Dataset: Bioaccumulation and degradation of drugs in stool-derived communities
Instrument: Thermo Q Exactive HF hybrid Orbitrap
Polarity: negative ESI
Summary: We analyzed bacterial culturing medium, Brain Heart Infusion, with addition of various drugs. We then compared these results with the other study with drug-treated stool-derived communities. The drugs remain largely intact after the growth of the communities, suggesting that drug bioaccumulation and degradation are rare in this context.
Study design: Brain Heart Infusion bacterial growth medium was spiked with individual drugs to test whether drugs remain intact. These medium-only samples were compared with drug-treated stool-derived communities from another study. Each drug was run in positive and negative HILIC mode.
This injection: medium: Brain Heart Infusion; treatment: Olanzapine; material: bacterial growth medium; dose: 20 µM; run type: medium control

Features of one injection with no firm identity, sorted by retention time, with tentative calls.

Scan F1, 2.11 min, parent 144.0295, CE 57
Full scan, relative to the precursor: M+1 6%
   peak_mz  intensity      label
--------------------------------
   72.0081        308 C2H2NO2-
   84.0196         91
  100.0031        999 C3H2NO3-
  126.9852         86
Assignment: Likely formula C5H7NO4 ([M-H]-, ion C5H6NO4-). (p = 0.85).
Ranked candidates for C5H7NO4 [M-H]-: 4,6-dihydroxypiperidine-2,3-dione, O=C1NC(O)CC(O)C1=O 0.14 | something else 0.86

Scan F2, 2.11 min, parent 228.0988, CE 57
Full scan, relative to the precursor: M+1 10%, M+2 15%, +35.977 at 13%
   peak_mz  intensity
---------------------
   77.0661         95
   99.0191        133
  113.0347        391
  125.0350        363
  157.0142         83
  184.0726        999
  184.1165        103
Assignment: Likely formula C9H15N3O4 ([M-H]-, ion C9H14N3O4-).

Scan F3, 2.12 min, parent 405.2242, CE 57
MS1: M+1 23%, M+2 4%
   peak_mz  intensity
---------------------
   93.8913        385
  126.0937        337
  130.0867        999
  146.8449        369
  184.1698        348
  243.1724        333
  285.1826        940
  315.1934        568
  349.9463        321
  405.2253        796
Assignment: Best ion formula, uncertain: C18H33N2O8-. A better scan would help confirm this.

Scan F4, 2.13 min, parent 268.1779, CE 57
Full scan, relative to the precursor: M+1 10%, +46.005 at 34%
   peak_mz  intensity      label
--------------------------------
  111.0189        177 C4H3N2O2-
  129.1022         62 C6H13N2O-
  135.0307        214 C5H3N4O-
  136.0338        135
  139.0870         51 C7H11N2O-
  154.1231         39
  225.1711         48 C11H21N4O-
  226.1558        971 C11H20N3O2-
  251.1523        114
  268.1781        999 C12H22N5O2- (precursor)
Assignment: Likely formula C12H23N5O2 ([M-H]-, ion C12H22N5O2-). (p = 0.74).
Ranked candidates for C12H23N5O2 [M-H]-: cyclo(L-Leu-Arg), CC(C)CC1NC(=O)C(CCCNC(=N)N)NC1=O 0.31 | CCC(C)C1NC(=O)C(CCCNC(=N)N)NC1=O (in silico) 0.04 | something else 0.65

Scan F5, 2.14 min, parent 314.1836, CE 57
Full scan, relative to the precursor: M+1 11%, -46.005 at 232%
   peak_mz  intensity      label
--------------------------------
   74.9862        230
   88.0393        999 C3H6NO2-
  110.8802        269
  130.0867        371 C6H12NO2-
  226.1550        515 C11H20N3O2-
  268.1767        915 C12H22N5O2-
Assignment: Best ion formula, uncertain: C13H24N5O4-. Another ion of the same compound would help confirm this. (p = 0.81)

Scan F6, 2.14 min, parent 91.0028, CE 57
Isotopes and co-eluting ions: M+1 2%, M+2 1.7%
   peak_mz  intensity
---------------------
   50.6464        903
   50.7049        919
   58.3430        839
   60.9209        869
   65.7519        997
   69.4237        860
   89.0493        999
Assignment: Likely inorganic or metal-containing ion. A better scan would help confirm this. (p = 0.78)

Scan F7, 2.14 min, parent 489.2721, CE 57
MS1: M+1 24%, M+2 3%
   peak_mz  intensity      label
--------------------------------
  129.0773        204 C4H9N4O-
  195.0217        252
  227.1393        380 C11H19N2O3-
  246.1038        233
  489.2726        999 C25H37N4O6- (precursor)
Assignment: Likely formula C25H38N4O6 ([M-H]-, ion C25H37N4O6-). A better scan would help confirm this. (p = 0.74).
Ranked candidates for C25H38N4O6 [M-H]-: tyrosyl-l-valyl-l-prolyl-l-leucine, CC(C)CC(NC(=O)C1CCCN1C(=O)C(NC(=O)C(N)Cc1ccc(O)cc1)C(C)C)C(=O)O 0.11 | CC(C)CC(NC(=O)C1CCCN1C(=O)C(NC(=O)C(N)Cc1ccccc1)C(C)(C)O)C(=O)O (in silico) 0.07 | something else 0.82

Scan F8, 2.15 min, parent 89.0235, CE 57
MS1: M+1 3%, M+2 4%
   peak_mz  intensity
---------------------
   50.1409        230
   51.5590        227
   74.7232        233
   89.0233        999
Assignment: The ion is C3H5O3-. A better scan would help confirm this.

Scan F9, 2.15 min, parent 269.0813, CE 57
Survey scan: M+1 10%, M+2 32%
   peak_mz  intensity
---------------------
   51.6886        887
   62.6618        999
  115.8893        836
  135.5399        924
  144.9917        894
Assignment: The ion is C11H14ClN4O2-. Another ion of the same compound would help confirm this. Some main peaks are unassigned, so the spectrum may be mixed.

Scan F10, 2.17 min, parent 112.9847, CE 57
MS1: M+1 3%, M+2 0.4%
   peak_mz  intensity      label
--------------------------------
   68.9948        999     CF3-
  112.9847         34 C2F3O2- (precursor)
Assignment: [M-H]- of C2HF3O2, probably Trifluoroacetic acid, O=C(O)C(F)(F)F. (p = 0.77).
Ranked candidates for C2HF3O2 [M-H]-: Trifluoroacetic acid, O=C(O)C(F)(F)F 0.77 | something else 0.23

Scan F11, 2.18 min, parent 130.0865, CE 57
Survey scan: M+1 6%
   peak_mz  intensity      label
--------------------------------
   59.1384         55
   60.9071         53
   88.0391        108 C3H6NO2-
  130.0866        999 C6H12NO2- (precursor)
Assignment: The ion is C6H12NO2-. A better scan would help confirm this. (p = 0.98)

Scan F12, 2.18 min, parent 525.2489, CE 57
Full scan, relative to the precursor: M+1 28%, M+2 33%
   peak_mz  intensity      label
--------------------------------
   57.6148        536
  259.7649        575
  356.1414        582
  489.2693        999 C25H37N4O6-
Assignment: Likely formula C25H38N4O6 ([M+Cl]-, ion C25H38ClN4O6-). Another ion of the same compound would help confirm this. (p = 0.74)

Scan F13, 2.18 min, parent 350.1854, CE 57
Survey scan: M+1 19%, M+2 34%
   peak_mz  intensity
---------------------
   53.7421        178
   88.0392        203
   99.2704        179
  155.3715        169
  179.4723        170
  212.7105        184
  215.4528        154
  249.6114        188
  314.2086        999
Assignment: Best ion formula, uncertain: C15H29ClN3O4-. A better scan would help confirm this. Some main peaks are unassigned, so the spectrum may be mixed.

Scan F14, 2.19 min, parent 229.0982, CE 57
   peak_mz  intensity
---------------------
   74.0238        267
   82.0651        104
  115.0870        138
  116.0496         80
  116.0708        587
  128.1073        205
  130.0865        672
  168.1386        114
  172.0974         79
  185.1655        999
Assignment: The ion is C13H13N2O2-. A better scan would help confirm this. The spectrum may be mixed.

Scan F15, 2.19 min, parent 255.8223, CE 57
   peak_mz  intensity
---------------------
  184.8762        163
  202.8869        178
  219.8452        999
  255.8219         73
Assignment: Likely inorganic or metal-containing ion. (p = 0.80)
